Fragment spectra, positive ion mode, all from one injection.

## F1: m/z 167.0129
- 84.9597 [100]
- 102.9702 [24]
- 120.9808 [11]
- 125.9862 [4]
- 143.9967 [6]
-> Reads as inorganic or metal-containing ion. tR 4.6 min.

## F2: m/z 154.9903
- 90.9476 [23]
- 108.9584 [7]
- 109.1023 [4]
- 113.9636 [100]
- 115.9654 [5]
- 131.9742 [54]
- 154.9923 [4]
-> Reads as inorganic or metal-containing ion. tR 4.6 min.

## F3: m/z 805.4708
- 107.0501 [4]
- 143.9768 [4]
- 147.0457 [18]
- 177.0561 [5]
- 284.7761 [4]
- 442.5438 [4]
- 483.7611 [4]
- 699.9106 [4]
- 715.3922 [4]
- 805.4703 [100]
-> Best ion formula, uncertain: C42H70NaO13+. Another ion of the same compound would help confirm this. tR 4.6 min.

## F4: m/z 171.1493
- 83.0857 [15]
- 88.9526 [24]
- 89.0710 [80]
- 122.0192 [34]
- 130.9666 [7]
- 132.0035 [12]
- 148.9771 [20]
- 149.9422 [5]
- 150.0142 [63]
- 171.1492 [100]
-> Best ion formula, uncertain: C9H19N2O+. This spectrum alone may not be enough to confirm it. tR 4.6 min.

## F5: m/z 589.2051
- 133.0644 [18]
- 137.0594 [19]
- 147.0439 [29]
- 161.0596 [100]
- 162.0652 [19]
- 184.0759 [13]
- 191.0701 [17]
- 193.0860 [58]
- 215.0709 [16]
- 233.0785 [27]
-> Peaks explained: 193.0860 C11H13O3+, 161.0596 C10H9O2+, 147.0439 C9H7O2+. Best ion formula, uncertain: C31H34NaO10+. tR 4.6 min.

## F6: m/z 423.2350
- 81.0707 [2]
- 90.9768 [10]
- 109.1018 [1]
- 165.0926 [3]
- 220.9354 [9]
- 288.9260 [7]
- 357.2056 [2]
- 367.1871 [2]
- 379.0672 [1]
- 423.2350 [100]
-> Fragments with one fitting formula: 109.1018 C8H13+, 81.0707 C6H9+. tR 4.7 min.

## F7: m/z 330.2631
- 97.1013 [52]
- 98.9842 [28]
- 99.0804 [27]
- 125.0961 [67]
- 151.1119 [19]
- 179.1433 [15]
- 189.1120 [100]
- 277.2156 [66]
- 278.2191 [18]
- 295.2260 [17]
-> Neutral losses: H2O + NH3 to 295.2260. Ion C18H36NO4+, likely [M+NH4]+ of C18H32O4; structure open. A better scan would help confirm this. tR 4.7 min.

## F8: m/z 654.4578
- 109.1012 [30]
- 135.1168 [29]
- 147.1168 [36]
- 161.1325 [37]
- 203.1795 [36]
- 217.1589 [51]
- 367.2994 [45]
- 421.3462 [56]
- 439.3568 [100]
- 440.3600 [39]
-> Fragments: 217.1589 C15H21O+, 203.1795 C15H23+, 161.1325 C12H17+, 147.1168 C11H15+, 135.1168 C10H15+, 109.1012 C8H13+. The ion is C36H64NO9+. tR 4.7 min.

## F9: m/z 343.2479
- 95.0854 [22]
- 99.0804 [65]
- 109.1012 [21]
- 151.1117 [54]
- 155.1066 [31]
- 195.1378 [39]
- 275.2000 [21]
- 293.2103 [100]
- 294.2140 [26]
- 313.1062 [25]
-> Assigned ions: 293.2103 C18H29O3+, 195.1378 C12H19O2+, 155.1066 C9H15O2+, 151.1117 C10H15O+, 99.0804 C6H11O+, 95.0854 C7H11+. A weak lead: FA 18:2;O3 methyl ester, C19H34O5, [M+H]+. tR 4.7 min.

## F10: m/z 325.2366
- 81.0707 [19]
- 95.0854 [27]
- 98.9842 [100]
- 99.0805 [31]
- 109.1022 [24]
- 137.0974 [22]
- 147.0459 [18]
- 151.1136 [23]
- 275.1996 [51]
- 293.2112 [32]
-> Neutral losses: CH4O to 293.2112. The ion is C19H33O4+. A better scan would help confirm this. tR 4.7 min.

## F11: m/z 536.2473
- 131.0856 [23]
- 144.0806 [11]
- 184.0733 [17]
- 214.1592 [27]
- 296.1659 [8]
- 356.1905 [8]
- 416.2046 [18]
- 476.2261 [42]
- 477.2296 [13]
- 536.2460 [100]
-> Neutral losses: C2H4O2 to 476.2261. Fragments with one fitting formula: 144.0806 C10H10N+, 131.0856 C10H11+. tR 4.7 min.

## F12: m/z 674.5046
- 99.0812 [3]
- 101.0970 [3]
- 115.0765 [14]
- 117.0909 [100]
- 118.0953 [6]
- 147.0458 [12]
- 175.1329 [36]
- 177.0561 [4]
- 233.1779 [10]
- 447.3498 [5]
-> Fragment formulas: 175.1329 C9H19O3+, 117.0909 C6H13O2+, 115.0765 C6H11O2+. [M+NH4]+ of C33H68O12; best candidate, uncertain: PPG (11), CC(O)COC(C)COC(C)COC(C)COC(C)COC(C)COC(C)COC(C)COC(C)COC(C)COC(C)CO. tR 4.7 min.
Possible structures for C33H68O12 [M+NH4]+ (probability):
PPG (11), CC(O)COC(C)COC(C)COC(C)COC(C)COC(C)COC(C)COC(C)COC(C)COC(C)COC(C)CO, p=69%
not listed, p=31%

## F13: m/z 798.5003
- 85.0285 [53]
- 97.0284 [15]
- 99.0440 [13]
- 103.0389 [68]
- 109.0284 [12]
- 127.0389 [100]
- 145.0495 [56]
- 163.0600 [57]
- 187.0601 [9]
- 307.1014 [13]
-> Fragments: 163.0600 C6H11O5+, 145.0495 C6H9O4+, 127.0389 C6H7O3+, 103.0389 C4H7O3+, 97.0284 C5H5O2+, 85.0285 C4H5O2+. Ion C42H72NO13+, likely [M+NH4]+ of C42H68O13; structure open. tR 4.8 min.

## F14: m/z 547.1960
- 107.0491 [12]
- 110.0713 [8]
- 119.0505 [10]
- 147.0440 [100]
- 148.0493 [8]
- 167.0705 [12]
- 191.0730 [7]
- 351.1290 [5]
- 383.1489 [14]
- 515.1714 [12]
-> Neutral losses: CH4O to 515.1714. Fragments: 515.1714 C30H27O8+, 383.1489 C22H23O6+, 167.0705 C9H11O3+, 147.0440 C9H7O2+, 107.0491 C7H7O+. Best ion formula, uncertain: C31H31O9+. tR 4.8 min.

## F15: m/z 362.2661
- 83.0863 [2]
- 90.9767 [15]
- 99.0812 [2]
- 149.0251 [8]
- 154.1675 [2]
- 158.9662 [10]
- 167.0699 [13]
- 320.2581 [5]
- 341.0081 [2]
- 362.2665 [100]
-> Fragments with one fitting formula: 99.0812 C6H11O+, 83.0863 C6H11+. tR 4.8 min.

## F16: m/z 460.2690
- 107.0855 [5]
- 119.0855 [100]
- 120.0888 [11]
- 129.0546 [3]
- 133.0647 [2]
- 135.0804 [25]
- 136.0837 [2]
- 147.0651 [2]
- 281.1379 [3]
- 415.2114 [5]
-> Ion C26H38NO6+, likely [M+NH4]+ of C26H34O6; structure open. A better scan would help confirm this. tR 4.8 min.

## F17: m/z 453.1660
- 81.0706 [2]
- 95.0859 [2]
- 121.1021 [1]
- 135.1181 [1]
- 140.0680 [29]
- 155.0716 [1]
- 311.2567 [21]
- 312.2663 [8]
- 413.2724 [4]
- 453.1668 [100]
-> Best ion formula, uncertain: C24H30KO6+. A better scan would help confirm this. tR 4.9 min.

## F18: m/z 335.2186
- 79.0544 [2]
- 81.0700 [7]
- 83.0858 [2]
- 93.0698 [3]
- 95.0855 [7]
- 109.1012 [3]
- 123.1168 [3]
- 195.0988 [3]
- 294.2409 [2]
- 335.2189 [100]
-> Main product ions: 109.1012 C8H13+, 95.0855 C7H11+, 93.0698 C7H9+, 81.0700 C6H9+. Ion C18H32NaO4+, likely [M+Na]+ of C18H32O4; structure open. tR 4.9 min.

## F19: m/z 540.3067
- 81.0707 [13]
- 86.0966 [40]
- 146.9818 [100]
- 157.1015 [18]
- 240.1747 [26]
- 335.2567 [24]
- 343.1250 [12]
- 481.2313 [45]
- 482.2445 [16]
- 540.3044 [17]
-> Neutral losses: C3H9N to 481.2313. Peaks explained: 481.2313 C23H39NaO7P+, 146.9818 C2H5NaO4P+. A weak lead: LPC 18:3, C26H48NO7P, [M+Na]+. tR 4.9 min.

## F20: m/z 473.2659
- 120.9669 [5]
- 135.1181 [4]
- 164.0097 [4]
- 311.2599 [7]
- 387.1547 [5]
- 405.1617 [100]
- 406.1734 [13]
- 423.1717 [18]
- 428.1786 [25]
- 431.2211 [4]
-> Best ion formula, uncertain: C22H43NaO7P+. Another ion of the same compound would help confirm this. Much of the strong signal is not assigned to this ion. tR 4.9 min.

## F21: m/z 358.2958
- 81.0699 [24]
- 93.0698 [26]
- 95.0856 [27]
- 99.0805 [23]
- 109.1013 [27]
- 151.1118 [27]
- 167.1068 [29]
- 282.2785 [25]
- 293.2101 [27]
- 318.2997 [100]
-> Best ion formula, uncertain: C20H40NO4+. A better scan would help confirm this. tR 4.9 min.

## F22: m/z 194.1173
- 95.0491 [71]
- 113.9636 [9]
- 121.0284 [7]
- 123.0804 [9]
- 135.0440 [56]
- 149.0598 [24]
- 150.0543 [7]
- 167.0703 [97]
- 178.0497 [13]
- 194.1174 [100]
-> Neutral losses: C2H7N to 149.0598, C3H9N to 135.0440. Main product ions: 149.0598 C9H9O2+, 135.0440 C8H7O2+, 95.0491 C6H7O+. The ion is C11H16NO2+. tR 4.9 min.

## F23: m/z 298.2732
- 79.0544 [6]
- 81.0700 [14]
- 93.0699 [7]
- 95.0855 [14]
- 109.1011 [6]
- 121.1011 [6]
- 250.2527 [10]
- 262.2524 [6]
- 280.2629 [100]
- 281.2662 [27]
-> Neutral losses: H2O to 280.2629. Assigned ions: 280.2629 C18H34NO+, 250.2527 C17H32N+, 95.0855 C7H11+, 81.0700 C6H9+. A weak lead: SPB 18:2;O2, C18H35NO2, [M+H]+. tR 4.9 min.

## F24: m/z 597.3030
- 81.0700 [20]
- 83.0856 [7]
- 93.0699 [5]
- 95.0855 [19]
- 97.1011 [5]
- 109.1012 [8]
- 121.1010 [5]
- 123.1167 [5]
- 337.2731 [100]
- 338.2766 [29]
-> Main product ions: 337.2731 C21H37O3+, 95.0855 C7H11+, 81.0700 C6H9+. A weak lead: LPI 18:2, C27H49O12P, [M+H]+. tR 4.9 min.

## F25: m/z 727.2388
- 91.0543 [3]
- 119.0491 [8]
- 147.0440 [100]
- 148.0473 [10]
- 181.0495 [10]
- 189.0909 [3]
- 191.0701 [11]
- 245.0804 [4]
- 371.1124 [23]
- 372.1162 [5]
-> Best ion formula, uncertain: C40H39O13+. tR 4.9 min.

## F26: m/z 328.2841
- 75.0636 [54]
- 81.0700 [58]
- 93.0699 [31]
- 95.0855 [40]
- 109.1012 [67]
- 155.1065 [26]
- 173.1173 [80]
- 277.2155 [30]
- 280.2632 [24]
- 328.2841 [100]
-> The ion is C19H38NO3+. A better scan would help confirm this. tR 4.9 min.

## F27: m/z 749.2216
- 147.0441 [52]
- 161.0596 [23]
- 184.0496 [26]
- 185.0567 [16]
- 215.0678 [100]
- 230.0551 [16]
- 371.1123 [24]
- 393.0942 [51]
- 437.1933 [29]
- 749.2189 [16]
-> Assigned ions: 215.0678 C11H12NaO3+, 185.0567 C10H10NaO2+, 161.0596 C10H9O2+, 147.0441 C9H7O2+. Ion C40H38NaO13+, likely [M+Na]+ of C40H38O13; structure open. tR 4.9 min.

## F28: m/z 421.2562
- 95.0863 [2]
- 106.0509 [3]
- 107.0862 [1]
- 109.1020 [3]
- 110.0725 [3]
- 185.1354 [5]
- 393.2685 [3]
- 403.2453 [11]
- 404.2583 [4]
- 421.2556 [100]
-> Neutral losses: H2O to 403.2453. Best ion formula, uncertain: C24H37O6+. A better scan would help confirm this. tR 4.9 min.

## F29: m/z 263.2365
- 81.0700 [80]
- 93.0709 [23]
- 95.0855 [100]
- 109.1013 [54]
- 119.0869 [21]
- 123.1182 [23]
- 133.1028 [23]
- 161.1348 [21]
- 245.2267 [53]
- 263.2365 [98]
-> Neutral losses: H2O to 245.2267. The ion is C18H31O+. A better scan would help confirm this. tR 4.9 min.

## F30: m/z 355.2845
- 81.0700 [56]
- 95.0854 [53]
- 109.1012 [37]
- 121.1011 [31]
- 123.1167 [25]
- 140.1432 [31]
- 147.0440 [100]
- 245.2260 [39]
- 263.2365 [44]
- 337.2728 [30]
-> Neutral losses: H2O to 337.2728. Fragment formulas: 95.0854 C7H11+, 81.0700 C6H9+. The ion is C21H39O4+. tR 5.0 min.

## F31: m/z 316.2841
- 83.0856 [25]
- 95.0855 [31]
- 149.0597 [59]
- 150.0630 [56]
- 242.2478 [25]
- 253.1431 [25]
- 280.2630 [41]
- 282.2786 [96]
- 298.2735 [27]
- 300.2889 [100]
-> Neutral losses: H2O to 298.2735, 2 H2O to 280.2630. Main product ions: 298.2735 C18H36NO2+, 280.2630 C18H34NO+, 95.0855 C7H11+. Ion C18H38NO3+, likely [M+H]+ of C18H37NO3; structure open. tR 5.0 min.

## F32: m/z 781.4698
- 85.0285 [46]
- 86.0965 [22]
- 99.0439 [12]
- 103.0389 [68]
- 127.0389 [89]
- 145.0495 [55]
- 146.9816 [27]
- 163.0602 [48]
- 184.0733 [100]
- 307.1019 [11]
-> Fragments with one fitting formula: 103.0389 C4H7O3+, 86.0965 C5H12N+, 85.0285 C4H5O2+. tR 5.0 min.

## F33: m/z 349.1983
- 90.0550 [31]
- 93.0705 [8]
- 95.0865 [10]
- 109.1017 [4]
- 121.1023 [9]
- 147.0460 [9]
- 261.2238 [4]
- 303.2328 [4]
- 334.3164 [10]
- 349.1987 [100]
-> The ion is C18H30NaO5+. A better scan would help confirm this. tR 5.0 min.

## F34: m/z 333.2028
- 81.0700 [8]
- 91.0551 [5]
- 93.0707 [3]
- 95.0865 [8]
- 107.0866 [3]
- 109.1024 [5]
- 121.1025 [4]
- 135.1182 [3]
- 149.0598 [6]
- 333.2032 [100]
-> Fragments: 149.0598 C9H9O2+, 109.1024 C8H13+, 95.0865 C7H11+, 93.0707 C7H9+, 91.0551 C7H7+, 81.0700 C6H9+. Probably FA 18:3;O2, C18H30O4, as [M+Na]+. tR 5.0 min.

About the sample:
Organism or sample type: Zea mays with Bacillus subtilis
MS platform: Q-Exactive
Preparation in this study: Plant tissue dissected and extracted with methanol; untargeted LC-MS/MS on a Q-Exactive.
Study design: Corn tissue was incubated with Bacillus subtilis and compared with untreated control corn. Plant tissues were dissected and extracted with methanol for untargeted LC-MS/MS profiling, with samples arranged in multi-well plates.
Extract: methanol
Material: corn plant tissue
Treatment: Bacillus subtilis inoculation
Project: Corn-Bacillus Interaction V
Tags: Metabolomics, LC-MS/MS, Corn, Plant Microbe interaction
